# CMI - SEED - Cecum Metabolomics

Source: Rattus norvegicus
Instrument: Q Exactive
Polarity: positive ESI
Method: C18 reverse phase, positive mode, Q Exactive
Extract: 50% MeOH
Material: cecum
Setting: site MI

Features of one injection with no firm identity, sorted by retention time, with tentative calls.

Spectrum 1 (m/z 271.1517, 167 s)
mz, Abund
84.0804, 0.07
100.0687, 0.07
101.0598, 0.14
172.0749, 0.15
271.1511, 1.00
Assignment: Ion C17H20NO2+, likely [M]+ of C17H20NO2; structure open. The selected precursor is its M+1 isotope peak. (p = 0.74)

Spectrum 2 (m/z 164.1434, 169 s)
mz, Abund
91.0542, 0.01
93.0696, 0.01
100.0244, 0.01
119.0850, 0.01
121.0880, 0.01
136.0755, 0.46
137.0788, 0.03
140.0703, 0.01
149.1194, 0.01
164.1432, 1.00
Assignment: The ion is C11H18N+.

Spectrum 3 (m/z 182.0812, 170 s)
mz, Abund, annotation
56.9652, 0.02, 
113.9642, 0.09, 
116.9723, 0.04, 
118.9675, 0.10, 
121.1014, 0.10, 
136.0756, 1.00, C8H10NO+ (loss of CH2O2)
137.0794, 0.04, 
139.9895, 0.03, 
140.0686, 0.09, 
140.9511, 0.04, 
164.0705, 0.97, C9H10NO2+ (loss of H2O)
165.0552, 0.02, 
Assignment: Ion C9H12NO3+, likely [M+H]+ of C9H11NO3; structure open. (p = 0.88).
Chance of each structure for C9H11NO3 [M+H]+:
- Tyrosine, NC(Cc1ccc(O)cc1)C(=O)O (0.13)
- something else (0.87)

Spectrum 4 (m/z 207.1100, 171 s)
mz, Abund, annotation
84.9597, 0.24, 
125.9859, 0.02, 
143.9963, 0.03, 
165.1021, 1.00, C9H13N2O+ (loss of C2H2O)
166.1055, 0.08, 
207.1127, 0.61, C11H15N2O2+ precursor
Assignment: Ion C11H15N2O2+, likely [M+H]+ of C11H14N2O2; structure open. (p = 0.86)

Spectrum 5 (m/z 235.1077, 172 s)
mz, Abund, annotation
146.0961, 0.02, 
147.0914, 0.16, C9H11N2+ (loss of C3H4O3)
161.1068, 0.06, C10H13N2+ (loss of C2H2O3)
173.0706, 0.03, 
189.1019, 0.16, C11H13N2O+ (loss of CH2O2)
191.0812, 0.63, C10H11N2O2+ (loss of C2H4O)
192.0856, 0.02, 
217.0971, 0.89, C12H13N2O2+ (loss of H2O)
235.1075, 1.00, C12H15N2O3+ precursor
Assignment: Tentatively 4-(2-hydroxyethyl)-6,7-dimethyl-1H-quinoxaline-2,3-dione, Cc1cc2[nH]c(=O)c(=O)n(CCO)c2cc1C (C12H14N2O3, [M+H]+). (p = 0.56).
Chance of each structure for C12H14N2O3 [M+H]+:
- 4-(2-hydroxyethyl)-6,7-dimethyl-1H-quinoxaline-2,3-dione, Cc1cc2[nH]c(=O)c(=O)n(CCO)c2cc1C (0.56)
- something else (0.44)

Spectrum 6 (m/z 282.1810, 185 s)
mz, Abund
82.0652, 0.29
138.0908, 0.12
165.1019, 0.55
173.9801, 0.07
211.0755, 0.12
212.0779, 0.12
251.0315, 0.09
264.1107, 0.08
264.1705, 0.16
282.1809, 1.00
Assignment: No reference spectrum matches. Tentative formulas, best first: C14H24N3O3+ 0.90. Top candidate: [M+H]+ of C14H23N3O3. If C14H24N3O3+: fragments: 264.1705 C14H22N3O2+, 165.1019 C9H13N2O+, 138.0908 C8H12NO+, 82.0652 C5H8N+. Losses from the precursor: H2O to 264.1705.

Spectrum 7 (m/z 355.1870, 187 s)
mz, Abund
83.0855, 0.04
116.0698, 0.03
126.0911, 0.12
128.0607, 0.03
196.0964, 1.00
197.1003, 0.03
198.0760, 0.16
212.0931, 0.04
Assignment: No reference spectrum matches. Tentative formulas, best first: C17H27N2O6+ 0.12. Small ions: 126.0911 C7H12NO+.

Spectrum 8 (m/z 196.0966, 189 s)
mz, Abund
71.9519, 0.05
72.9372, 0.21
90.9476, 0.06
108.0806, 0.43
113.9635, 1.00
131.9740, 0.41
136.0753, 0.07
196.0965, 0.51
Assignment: Ion formula probably C10H14NO3+. The call may need more than this one scan. Some main peaks are unassigned, so the spectrum may be mixed.

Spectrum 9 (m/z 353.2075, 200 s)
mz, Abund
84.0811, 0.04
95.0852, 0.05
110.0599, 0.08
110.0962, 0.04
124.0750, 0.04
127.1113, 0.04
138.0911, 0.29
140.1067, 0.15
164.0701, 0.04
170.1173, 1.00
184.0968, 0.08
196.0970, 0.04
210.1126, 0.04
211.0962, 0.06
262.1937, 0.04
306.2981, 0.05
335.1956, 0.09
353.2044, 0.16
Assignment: The ion is C21H30NaO3+. This ion alone may not settle the call. Some main peaks are unassigned, so the spectrum may be mixed.

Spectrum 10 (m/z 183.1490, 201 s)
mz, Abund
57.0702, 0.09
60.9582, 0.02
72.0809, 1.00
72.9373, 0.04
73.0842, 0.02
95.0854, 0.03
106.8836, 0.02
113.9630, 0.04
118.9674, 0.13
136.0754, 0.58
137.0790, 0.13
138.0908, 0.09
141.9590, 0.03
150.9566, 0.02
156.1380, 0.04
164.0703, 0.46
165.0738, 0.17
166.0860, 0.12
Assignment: The ion is C10H19N2O+. Some main peaks are unassigned, so the spectrum may be mixed.

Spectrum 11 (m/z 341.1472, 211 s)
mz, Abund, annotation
55.0183, 0.05, C3H3O+
217.0702, 0.41, C10H12NNaO3+•
257.2635, 0.05, 
313.1510, 0.06, C16H22N2NaO3+ (loss of CO)
327.1000, 0.05, 
341.1474, 1.00, C17H22N2NaO4+ precursor
Assignment: Ion C17H22N2NaO4+, likely [M+Na]+ of C17H22N2O4; structure open. (p = 0.75)

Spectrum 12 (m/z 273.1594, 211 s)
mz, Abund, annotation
79.0540, 0.08, C6H7+
90.8934, 0.06, 
91.0541, 0.08, C7H7+
91.0607, 0.06, 
95.0853, 0.10, C7H11+
105.9135, 0.06, 
107.0855, 0.13, C8H11+
119.0853, 0.08, C9H11+
120.1051, 0.06, 
121.1008, 0.08, C9H13+
133.1009, 0.08, C10H13+
145.1014, 0.09, C11H13+
147.1165, 0.16, C11H15+
148.0756, 1.00, C9H10NO+
161.1324, 0.11, C12H17+
187.1469, 0.08, 
221.1364, 0.08, 
255.2102, 0.29, 
Assignment: Ion formula probably C16H21N2O2+. (p = 0.70)

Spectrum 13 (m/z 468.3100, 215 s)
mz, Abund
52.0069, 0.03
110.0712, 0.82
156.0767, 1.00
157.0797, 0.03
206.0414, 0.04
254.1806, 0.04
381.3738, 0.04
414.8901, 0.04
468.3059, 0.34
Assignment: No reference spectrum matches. No confident formula. Small ions: 156.0767 C6H10N3O2+, 110.0712 C5H8N3+. Often a marker: 110.0712 (histidine immonium); isomers are possible.

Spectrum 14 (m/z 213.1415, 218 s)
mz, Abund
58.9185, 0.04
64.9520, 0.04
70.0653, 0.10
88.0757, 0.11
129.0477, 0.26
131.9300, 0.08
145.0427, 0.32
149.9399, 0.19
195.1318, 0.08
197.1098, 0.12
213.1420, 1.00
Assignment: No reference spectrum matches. No confident formula. Losses from the precursor: H2O to 195.1318. Small ions: 70.0653 C4H8N+. Often a marker: 70.0653 (proline immonium); isomers are possible.

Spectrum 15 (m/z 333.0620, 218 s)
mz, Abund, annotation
177.0504, 0.01, C6H8N3NaO2+•
258.0176, 0.01, C9H7N4NaO2S+•
333.0621, 1.00, C12H14N4NaO4S+ precursor
Assignment: [M+Na]+ of C12H14N4O4S, probably Sulfadimethoxine, COc1cc(NS(=O)(=O)c2ccc(N)cc2)nc(OC)n1. This ion alone may not settle the call. (p = 0.74)

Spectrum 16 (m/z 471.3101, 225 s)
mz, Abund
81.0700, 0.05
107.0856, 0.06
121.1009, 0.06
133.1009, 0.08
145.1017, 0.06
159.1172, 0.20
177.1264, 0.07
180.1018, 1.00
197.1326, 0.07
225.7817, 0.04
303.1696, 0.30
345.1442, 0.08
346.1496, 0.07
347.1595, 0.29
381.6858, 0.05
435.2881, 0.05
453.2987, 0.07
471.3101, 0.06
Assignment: Ion formula probably C29H43O5+. This ion alone may not settle the call. Some main peaks are unassigned, so the spectrum may be mixed.

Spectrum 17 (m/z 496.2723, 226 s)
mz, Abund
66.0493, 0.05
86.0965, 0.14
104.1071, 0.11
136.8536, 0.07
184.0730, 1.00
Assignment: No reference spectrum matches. Tentative formulas, best first: C26H42NO6S+ 0.34; C20H43NNaO11+ 0.13. Small ions: 104.1071 C5H14NO+, 86.0965 C5H12N+.

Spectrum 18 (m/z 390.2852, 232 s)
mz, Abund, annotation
86.0602, 0.11, C4H8NO+
104.0705, 1.00, C4H10NO2+
114.0730, 0.06, 
135.1159, 0.05, C10H15+
204.1587, 0.06, C10H22NO3+
215.1469, 0.06, 
290.2313, 0.06, C15H32NO4+
390.2797, 0.09, 
Assignment: Ion formula probably C20H40NO6+. This scan alone may not settle the call. (p = 0.79)

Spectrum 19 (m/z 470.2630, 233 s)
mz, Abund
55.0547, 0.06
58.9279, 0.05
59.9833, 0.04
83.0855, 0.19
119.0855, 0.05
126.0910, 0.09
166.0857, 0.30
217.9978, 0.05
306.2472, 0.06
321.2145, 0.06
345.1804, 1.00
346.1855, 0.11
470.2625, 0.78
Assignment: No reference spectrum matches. No confident formula. Small ions: 83.0855 C6H11+, 55.0547 C4H7+.

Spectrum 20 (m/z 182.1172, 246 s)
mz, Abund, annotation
113.9635, 0.04, 
118.9673, 0.11, 
122.0962, 1.00, C8H12N+ (loss of C2H4O2)
123.0996, 0.04, 
140.0681, 0.09, 
140.9508, 0.07, 
141.9828, 0.03, 
164.1065, 0.08, C10H14NO+ (loss of H2O)
182.1175, 0.43, C10H16NO2+ precursor
Assignment: Ion C10H16NO2+, likely [M+H]+ of C10H15NO2; structure open. This scan alone may not settle the call. (p = 0.91)

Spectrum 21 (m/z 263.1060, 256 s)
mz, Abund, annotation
91.0542, 0.03, C7H7+
107.0489, 0.02, C7H7O+
119.0488, 0.08, C8H7O+
131.0492, 0.03, C9H7O+
135.0438, 0.11, C8H7O2+
169.0657, 0.02, 
199.1126, 0.02, 
207.0798, 0.03, C15H11O+ (loss of C3H4O)
217.1010, 0.10, C17H13+ (loss of CH2O2)
220.0880, 0.09, C16H12O+•
233.0954, 0.03, C17H13O+ (loss of CH2O)
235.1108, 0.17, C17H15O+ (loss of CO)
244.1409, 0.02, 
245.0957, 0.53, C18H13O+ (loss of H2O)
246.0994, 0.08, 
248.0825, 0.12, C17H12O2+•
261.0895, 0.03, 
263.1061, 1.00, C18H15O2+ precursor
Assignment: Ion C18H15O2+, likely [M+H]+ of C18H14O2; structure open. (p = 0.72)

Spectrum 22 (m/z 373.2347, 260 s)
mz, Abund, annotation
81.0699, 0.12, C6H9+
93.0699, 0.04, C7H9+
105.0697, 0.04, C8H9+
107.0851, 0.09, C8H11+
121.1010, 0.05, C9H13+
133.1010, 0.09, C10H13+
145.1009, 0.05, C11H13+
147.1164, 0.09, C11H15+
149.1320, 0.04, C11H17+
159.1164, 0.18, C12H15+
161.1324, 0.12, C12H17+
173.1319, 0.04, C13H17+
185.1313, 0.04, C14H17+
193.1218, 0.04, C12H17O2+
199.1476, 0.05, C15H19+
337.2521, 0.05, 
355.2630, 0.52, 
373.2338, 1.00, C21H34NaO4+ precursor
Assignment: Ion formula probably C21H34NaO4+. (p = 0.50).
Chance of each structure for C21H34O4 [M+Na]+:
- Tetrahydrocorticosterone, CC12CC(O)C3C(CCC4CC(O)CCC43C)C1CCC2C(=O)CO (0.38)
- something else (0.62)

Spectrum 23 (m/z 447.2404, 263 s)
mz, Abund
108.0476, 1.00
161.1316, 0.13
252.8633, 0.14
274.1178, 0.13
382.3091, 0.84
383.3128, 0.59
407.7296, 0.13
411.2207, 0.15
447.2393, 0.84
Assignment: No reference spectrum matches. No confident formula. Losses from the precursor: 2 H2O to 411.2207. Small ions: 161.1316 C12H17+.

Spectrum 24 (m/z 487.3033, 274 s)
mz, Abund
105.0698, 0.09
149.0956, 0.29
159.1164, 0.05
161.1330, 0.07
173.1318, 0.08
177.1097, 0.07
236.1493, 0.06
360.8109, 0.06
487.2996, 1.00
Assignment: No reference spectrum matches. No confident formula. Small ions: 173.1318 C13H17+, 161.1330 C12H17+, 159.1164 C12H15+, 105.0698 C8H9+.

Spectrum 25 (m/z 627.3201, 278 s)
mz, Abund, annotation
108.0802, 0.14, C7H10N+
126.0915, 0.28, C7H12NO+
143.9831, 0.04, 
150.0910, 1.00, C9H12NO+
166.0685, 0.26, C9H12NS+
168.0480, 0.18, C8H10NOS+
168.1024, 0.26, C9H14NO2+
210.0579, 0.17, C10H12NO2S+
231.9476, 0.05, 
233.1657, 0.11, C14H21N2O+
275.1747, 0.73, C16H23N2O2+
276.1785, 0.06, 
293.1858, 0.26, C16H25N2O3+
335.1410, 0.06, C17H23N2O3S+
503.9879, 0.05, 
Assignment: Ion C33H47N4O6S+, likely [M+H]+ of C33H46N4O6S; structure open. (p = 0.80)
